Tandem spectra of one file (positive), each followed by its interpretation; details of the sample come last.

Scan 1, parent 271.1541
[69.0698,60%] = C5H9+, [81.0697,40%] = C6H9+, [83.0854,54%] = C6H11+, [95.0854,85%] = C7H11+,
[97.0647,94%] = C6H9O+, [99.0439,44%] = C5H7O2+, [101.0595,43%] = C5H9O2+, [107.0853,47%] = C8H11+,
[109.1010,100%] = C8H13+, [111.0803,52%] = C7H11O+, [113.0595,83%] = C6H9O2+, [115.0751,47%] = C6H11O2+,
[121.1010,48%], [123.0801,77%], [123.1166,44%], [137.0958,52%] = C9H13O+,
[149.1323,44%] = C11H17+, [193.1220,41%] = C12H17O2+ (loss of C2H6O3)
Which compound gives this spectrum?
Likely formula C14H22O5 ([M+H]+, ion C14H23O5+). (p = 0.76) The spectrum may be mixed. RT = 2.4 min Energy setting: 32.

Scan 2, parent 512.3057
[55.0544,21%] = C4H7+, [57.0336,17%] = C3H5O+, [59.0492,20%] = C3H7O+, [71.0490,21%] = C4H7O+,
[95.0490,18%] = C6H7O+, [95.0854,25%] = C7H11+, [97.0647,100%] = C6H9O+, [99.0439,72%] = C5H7O2+,
[101.0596,32%] = C5H9O2+, [107.0855,16%] = C8H11+, [109.0646,19%] = C7H9O+, [111.0803,25%] = C7H11O+,
[113.0595,47%] = C6H9O2+, [115.0752,24%] = C6H11O2+, [121.1009,22%], [123.0802,83%],
[137.0957,19%] = C9H13O+, [139.0752,21%] = C8H11O2+
Best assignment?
Best ion formula, uncertain: C23H46NO11+. This ion alone may not settle the call. (p = 0.58). RT = 1.7 min Energy setting: 32.

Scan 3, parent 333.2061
[67.0541,19%] = C5H7+, [81.0698,42%] = C6H9+, [93.0698,23%] = C7H9+, [95.0490,81%] = C6H7O+,
[95.0855,43%] = C7H11+, [97.0648,22%] = C6H9O+, [107.0852,31%] = C8H11+, [109.1010,28%] = C8H13+,
[111.0439,23%] = C6H7O2+, [119.0852,18%] = C9H11+, [121.1010,67%], [123.0801,41%],
[123.1166,80%], [137.0958,27%] = C9H13O+, [149.0594,27%] = C9H9O2+, [150.0630,19%],
[315.1955,90%], [333.2047,100%] = C18H30NaO4+ (precursor)
Identity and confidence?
Best ion formula, uncertain: C18H30NaO4+. This ion alone may not settle the call. (p = 0.86). RT = 2.5 min Energy setting: 32.

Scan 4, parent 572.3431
[95.0488,23%] = C6H7O+, [95.0850,41%] = C7H11+, [97.0647,100%] = C6H9O+, [99.0439,66%] = C5H7O2+,
[107.0852,32%] = C8H11+, [109.0646,36%] = C7H9O+, [109.1010,30%] = C8H13+, [111.0438,25%] = C6H7O2+,
[111.0804,40%] = C7H11O+, [113.0596,45%] = C6H9O2+, [115.0751,25%] = C6H11O2+, [121.1009,41%],
[123.0415,23%], [123.0801,99%], [137.0957,41%] = C9H13O+, [139.0747,25%] = C8H11O2+,
[537.3102,28%], [572.3420,43%] = C29H50NO10+ (precursor)
Annotation?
Best ion formula, uncertain: C29H50NO10+. (p = 0.69). RT = 2.2 min Energy setting: 32.

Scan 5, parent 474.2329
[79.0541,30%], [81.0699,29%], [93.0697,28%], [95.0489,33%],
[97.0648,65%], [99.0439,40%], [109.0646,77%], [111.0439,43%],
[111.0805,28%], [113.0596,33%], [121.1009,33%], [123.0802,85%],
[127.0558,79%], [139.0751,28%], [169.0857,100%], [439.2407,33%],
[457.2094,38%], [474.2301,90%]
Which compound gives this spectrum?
By mass alone: 93.0697 C7H9+, 81.0699 C6H9+, 79.0541 C6H7+. No formula scored well. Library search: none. RT = 1.5 min Energy setting: 32.

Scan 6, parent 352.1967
[55.0543,29%] = C4H7+, [57.0336,32%] = C3H5O+, [69.0698,27%] = C5H9+, [73.0648,51%] = C4H9O+,
[85.0647,40%] = C5H9O+, [93.0699,23%] = C7H9+, [95.0854,35%] = C7H11+, [97.0648,44%] = C6H9O+,
[99.0440,67%] = C5H7O2+, [101.0596,27%] = C5H9O2+, [109.1010,33%] = C8H13+, [111.0802,45%] = C7H11O+,
[113.0596,32%] = C6H9O2+, [115.0748,26%] = C6H11O2+, [123.0801,79%], [124.0838,25%],
[137.0961,23%] = C9H13O+, [352.1967,100%] = C15H30NO8+ (precursor)
What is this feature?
Best ion formula, uncertain: C15H30NO8+. This ion alone may not settle the call. (p = 0.89). RT = 2.3 min Energy setting: 32.

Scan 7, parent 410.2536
[67.0541,51%] = C5H7+, [69.0698,38%] = C5H9+, [79.0541,57%] = C6H7+, [81.0698,91%] = C6H9+,
[91.0538,36%] = C7H7+, [93.0698,41%] = C7H9+, [95.0854,57%] = C7H11+, [97.0646,99%] = C6H9O+,
[99.0439,65%] = C5H7O2+, [101.0595,69%] = C5H9O2+, [105.0697,53%] = C8H9+, [107.0852,40%] = C8H11+,
[109.0647,98%] = C7H9O+, [109.1011,36%] = C8H13+, [111.0804,59%] = C7H11O+, [113.0594,57%] = C6H9O2+,
[121.1007,43%], [123.0801,100%]
Identity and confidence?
Best ion formula, uncertain: C22H36NO6+. This ion alone may not settle the call. (p = 0.66). RT = 2.0 min Energy setting: 32.

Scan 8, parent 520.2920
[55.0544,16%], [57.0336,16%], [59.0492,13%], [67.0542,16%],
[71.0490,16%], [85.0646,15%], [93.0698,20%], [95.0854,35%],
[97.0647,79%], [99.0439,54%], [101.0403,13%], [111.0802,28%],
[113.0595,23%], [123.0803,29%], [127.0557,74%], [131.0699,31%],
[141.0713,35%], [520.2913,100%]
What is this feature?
By mass alone: 95.0854 C7H11+, 93.0698 C7H9+, 67.0542 C5H7+, 59.0492 C3H7O+, 57.0336 C3H5O+, 55.0544 C4H7+. No formula scored well. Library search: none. RT = 2.2 min Energy setting: 32.

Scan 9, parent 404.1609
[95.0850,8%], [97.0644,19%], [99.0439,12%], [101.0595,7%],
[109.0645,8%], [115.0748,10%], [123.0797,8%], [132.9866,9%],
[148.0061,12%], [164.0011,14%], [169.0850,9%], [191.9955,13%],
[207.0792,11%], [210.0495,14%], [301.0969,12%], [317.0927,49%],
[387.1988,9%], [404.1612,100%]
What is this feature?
By mass alone: 95.0850 C7H11+. No formula scored well. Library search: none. The spectrum may be mixed. RT = 1.4 min Energy setting: 32.

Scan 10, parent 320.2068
[95.0854,13%] = C7H11+, [97.0647,55%] = C6H9O+, [99.0439,21%] = C5H7O2+, [99.0804,13%] = C6H11O+,
[101.0595,34%] = C5H9O2+, [109.0646,21%] = C7H9O+, [111.0439,12%] = C6H7O2+, [111.0803,14%] = C7H11O+,
[113.0595,100%] = C6H9O2+, [115.0751,32%] = C6H11O2+, [123.0801,30%], [125.0595,18%] = C7H9O2+,
[127.0750,18%] = C7H11O2+, [139.0750,25%] = C8H11O2+, [169.0856,21%] = C9H13O3+, [185.1167,12%] = C10H17O3+,
[285.1324,21%], [303.1427,13%]
What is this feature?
Best ion formula, uncertain: C15H30NO6+. (p = 0.75) The spectrum may be mixed. RT = 1.5 min Energy setting: 32.

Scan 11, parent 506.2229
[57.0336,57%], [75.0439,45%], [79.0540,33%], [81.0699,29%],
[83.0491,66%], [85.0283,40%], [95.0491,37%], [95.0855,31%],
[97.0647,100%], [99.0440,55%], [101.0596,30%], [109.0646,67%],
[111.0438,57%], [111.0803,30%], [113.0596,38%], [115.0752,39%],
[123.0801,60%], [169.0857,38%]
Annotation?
Candidate ion formulas, none certain: C22H36NO12+ 0.66. Assuming C22H36NO12+: assigned ions: 169.0857 C9H13O3+, 115.0752 C6H11O2+, 113.0596 C6H9O2+, 111.0803 C7H11O+, 111.0438 C6H7O2+, 109.0646 C7H9O+, 101.0596 C5H9O2+, 99.0440 C5H7O2+, 97.0647 C6H9O+, 95.0855 C7H11+, 95.0491 C6H7O+, 85.0283 C4H5O2+, 83.0491 C5H7O+, 81.0699 C6H9+, 79.0540 C6H7+, 75.0439 C3H7O2+, 57.0336 C3H5O+. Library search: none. RT = 1.5 min Energy setting: 32.

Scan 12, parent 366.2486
[55.0544,26%] = C4H7+, [59.0492,31%] = C3H7O+, [61.0284,25%] = C2H5O2+, [67.0543,24%] = C5H7+,
[69.0334,29%] = C4H5O+, [85.0647,63%] = C5H9O+, [95.0854,44%] = C7H11+, [97.0647,100%] = C6H9O+,
[99.0438,37%] = C5H7O2+, [99.0803,49%] = C6H11O+, [101.0596,91%] = C5H9O2+, [113.0595,29%] = C6H9O2+,
[121.1008,27%], [123.0803,67%], [125.0958,33%] = C8H13O+, [131.0700,62%] = C6H11O3+,
[141.0907,24%] = C8H13O2+, [366.2434,23%]
Annotation?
Likely formula C17H32O7 ([M+NH4]+, ion C17H36NO7+). (p = 0.89). RT = 1.8 min Energy setting: 32.

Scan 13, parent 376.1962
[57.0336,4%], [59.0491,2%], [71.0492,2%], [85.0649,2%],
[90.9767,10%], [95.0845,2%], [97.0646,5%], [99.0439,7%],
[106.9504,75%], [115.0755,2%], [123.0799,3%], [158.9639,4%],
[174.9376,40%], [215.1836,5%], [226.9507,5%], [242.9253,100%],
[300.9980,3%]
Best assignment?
Best ion formula, uncertain: C17H30NO8+. This spectrum alone may not be enough to confirm it. Some main peaks are unassigned, so the spectrum may be mixed. The spectrum may be mixed. RT = 1.4 min Energy setting: 32.

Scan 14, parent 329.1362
[95.0854,16%] = C7H11+, [97.0646,33%] = C6H9O+, [109.0645,27%] = C7H9O+, [111.0439,20%] = C6H7O2+,
[111.0802,25%] = C7H11O+, [113.0595,37%] = C6H9O2+, [121.1010,19%], [123.0413,19%] = C5H8NaO2+,
[123.0802,45%], [125.0594,17%] = C7H9O2+, [169.0856,32%] = C9H13O3+, [171.1016,18%] = C9H15O3+,
[181.0835,24%] = C8H14NaO3+, [183.0625,24%] = C7H12NaO4+, [185.0804,26%] = C9H13O4+, [197.0782,24%] = C8H14NaO4+,
[255.1203,21%], [329.1367,100%] = C17H22NaO5+ (precursor)
Which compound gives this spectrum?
Best ion formula, uncertain: C17H22NaO5+. (p = 0.80) The spectrum may be mixed. RT = 1.5 min Energy setting: 32.

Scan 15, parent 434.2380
[55.0544,18%] = C4H7+, [57.0336,21%] = C3H5O+, [69.0699,17%] = C5H9+, [81.0697,19%] = C6H9+,
[95.0854,25%] = C7H11+, [97.0647,100%] = C6H9O+, [99.0439,68%] = C5H7O2+, [101.0596,31%] = C5H9O2+,
[109.0646,40%] = C7H9O+, [111.0439,34%] = C6H7O2+, [111.0803,33%] = C7H11O+, [113.0595,79%] = C6H9O2+,
[115.0751,26%] = C6H11O2+, [121.1005,20%], [123.0802,42%], [127.0752,19%] = C7H11O2+,
[137.0962,20%] = C9H13O+, [169.0858,22%] = C9H13O3+
What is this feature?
Best ion formula, uncertain: C20H36NO9+. (p = 0.62). RT = 1.8 min Energy setting: 32.

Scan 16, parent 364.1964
[55.0543,16%] = C4H7+, [57.0336,16%] = C3H5O+, [59.0493,22%] = C3H7O+, [69.0699,14%] = C5H9+,
[71.0490,14%] = C4H7O+, [83.0491,13%] = C5H7O+, [85.0284,22%] = C4H5O2+, [95.0854,21%] = C7H11+,
[97.0647,100%] = C6H9O+, [99.0440,80%] = C5H7O2+, [101.0597,30%] = C5H9O2+, [109.0646,18%] = C7H9O+,
[111.0440,14%] = C6H7O2+, [111.0802,22%] = C7H11O+, [113.0595,55%] = C6H9O2+, [115.0752,24%] = C6H11O2+,
[123.0803,33%], [157.0858,24%] = C8H13O3+
Which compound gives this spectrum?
Likely formula C16H26O8 ([M+NH4]+, ion C16H30NO8+). (p = 0.71). RT = 1.6 min Energy setting: 32.

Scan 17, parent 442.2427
[57.0336,74%] = C3H5O+, [69.0334,45%] = C4H5O+, [75.0439,63%] = C3H7O2+, [83.0490,74%] = C5H7O+,
[93.0699,37%] = C7H9+, [97.0646,81%] = C6H9O+, [99.0439,42%] = C5H7O2+, [107.0852,33%] = C8H11+,
[109.0646,43%] = C7H9O+, [109.1012,33%] = C8H13+, [111.0439,83%] = C6H7O2+, [111.0801,36%] = C7H11O+,
[113.0594,40%] = C6H9O2+, [121.1006,44%], [123.0801,100%], [137.0958,40%] = C9H13O+,
[139.0750,38%] = C8H11O2+, [179.1062,36%] = C11H15O2+
Best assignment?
Best ion formula, uncertain: C20H37NNaO8+. This ion alone may not settle the call. (p = 0.80). RT = 2.0 min Energy setting: 32.

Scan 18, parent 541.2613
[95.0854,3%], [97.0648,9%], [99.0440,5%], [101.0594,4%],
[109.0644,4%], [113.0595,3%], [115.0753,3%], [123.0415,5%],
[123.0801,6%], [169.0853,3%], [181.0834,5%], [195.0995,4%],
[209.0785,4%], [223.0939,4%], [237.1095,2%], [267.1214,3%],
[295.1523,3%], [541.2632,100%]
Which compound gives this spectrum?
By mass alone: 95.0854 C7H11+. No formula scored well. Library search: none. The spectrum may be mixed. RT = 1.6 min Energy setting: 32.

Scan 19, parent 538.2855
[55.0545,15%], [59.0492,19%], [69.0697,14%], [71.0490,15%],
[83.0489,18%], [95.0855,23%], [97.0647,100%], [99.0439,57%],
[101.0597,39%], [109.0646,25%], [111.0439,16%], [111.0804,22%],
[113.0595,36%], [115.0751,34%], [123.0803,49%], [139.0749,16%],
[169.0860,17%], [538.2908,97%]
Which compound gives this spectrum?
By mass alone: 95.0855 C7H11+, 69.0697 C5H9+, 59.0492 C3H7O+, 55.0545 C4H7+. Candidate ion formulas, none certain: C24H44NO12+ 0.46. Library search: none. RT = 1.6 min Energy setting: 32.

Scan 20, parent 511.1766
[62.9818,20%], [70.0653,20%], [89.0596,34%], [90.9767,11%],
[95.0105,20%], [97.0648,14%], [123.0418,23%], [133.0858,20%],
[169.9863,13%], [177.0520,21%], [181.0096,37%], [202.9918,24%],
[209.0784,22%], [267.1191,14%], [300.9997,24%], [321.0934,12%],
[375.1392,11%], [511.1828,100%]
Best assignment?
By mass alone: 89.0596 C4H9O2+, 70.0653 C4H8N+. No formula scored well. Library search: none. The spectrum may be mixed. RT = 1.4 min Energy setting: 32.

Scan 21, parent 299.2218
[69.0698,31%] = C5H9+, [81.0698,37%] = C6H9+, [83.0854,28%] = C6H11+, [95.0854,58%] = C7H11+,
[97.0647,42%] = C6H9O+, [99.0439,31%] = C5H7O2+, [107.0854,40%] = C8H11+, [109.1010,79%] = C8H13+,
[111.0803,22%] = C7H11O+, [113.0595,37%] = C6H9O2+, [121.1010,55%], [123.0802,100%],
[123.1165,48%], [125.0958,25%] = C8H13O+, [137.0956,26%] = C9H13O+, [147.1167,25%] = C11H15+,
[263.2002,94%] = C17H27O2+ (loss of 2 H2O), [281.2113,37%] = C17H29O3+ (loss of H2O)
Identity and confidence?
Likely formula C17H30O4 ([M+H]+, ion C17H31O4+). (p = 0.84) The spectrum may be mixed. RT = 2.0 min Energy setting: 32.

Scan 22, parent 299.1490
[81.0698,44%] = C6H9+, [85.0283,44%] = C4H5O2+, [93.0698,38%] = C7H9+, [95.0854,52%] = C7H11+,
[97.0647,67%] = C6H9O+, [107.0854,38%] = C8H11+, [109.0647,70%] = C7H9O+, [109.1010,53%] = C8H13+,
[111.0439,100%] = C6H7O2+, [111.0803,65%] = C7H11O+, [112.0519,42%], [113.0595,83%] = C6H9O2+,
[121.1010,40%], [123.0802,91%], [125.0596,43%] = C7H9O2+, [137.0958,37%] = C9H13O+,
[151.0753,39%] = C9H11O2+, [153.0909,38%] = C9H13O2+
Best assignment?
Best ion formula, uncertain: C15H23O6+. (p = 0.82). RT = 1.8 min Energy setting: 32.

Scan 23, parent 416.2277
[95.0853,27%] = C7H11+, [97.0647,100%] = C6H9O+, [99.0439,67%] = C5H7O2+, [101.0596,43%] = C5H9O2+,
[109.0647,62%] = C7H9O+, [111.0439,31%] = C6H7O2+, [111.0801,32%] = C7H11O+, [113.0596,44%] = C6H9O2+,
[115.0751,46%] = C6H11O2+, [121.1012,25%], [123.0801,74%], [125.0592,28%] = C7H9O2+,
[137.0959,28%] = C9H13O+, [139.0746,36%] = C8H11O2+, [169.0856,74%] = C9H13O3+, [383.2131,42%],
[401.1778,34%], [401.2208,28%]
Best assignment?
Best ion formula, uncertain: C18H35NNaO8+. This ion alone may not settle the call. (p = 0.82) The spectrum may be mixed. RT = 1.5 min Energy setting: 32.

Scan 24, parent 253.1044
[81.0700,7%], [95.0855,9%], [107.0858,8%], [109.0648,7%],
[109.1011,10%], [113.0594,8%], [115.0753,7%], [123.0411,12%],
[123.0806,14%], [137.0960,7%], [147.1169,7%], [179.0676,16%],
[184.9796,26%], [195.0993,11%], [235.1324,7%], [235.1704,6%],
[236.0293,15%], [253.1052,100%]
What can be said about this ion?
By mass alone: 109.1011 C8H13+, 107.0858 C8H11+, 95.0855 C7H11+, 81.0700 C6H9+. No formula scored well. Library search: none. RT = 1.4 min Energy setting: 32.

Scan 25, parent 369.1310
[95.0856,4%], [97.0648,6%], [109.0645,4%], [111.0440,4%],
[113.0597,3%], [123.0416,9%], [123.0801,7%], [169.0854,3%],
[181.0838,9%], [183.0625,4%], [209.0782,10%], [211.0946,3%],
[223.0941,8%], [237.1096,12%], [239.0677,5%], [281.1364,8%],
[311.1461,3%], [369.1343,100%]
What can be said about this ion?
By mass alone: 95.0856 C7H11+. Candidate ion formulas, none certain: C19H22NaO6+ 0.18. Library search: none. The spectrum may be mixed. RT = 1.5 min Energy setting: 32.

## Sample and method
Source: Mus musculus
Instrument: Thermo Q Exactive HF hybrid Orbitrap
Medium: standard chow diet
Material: liver
Data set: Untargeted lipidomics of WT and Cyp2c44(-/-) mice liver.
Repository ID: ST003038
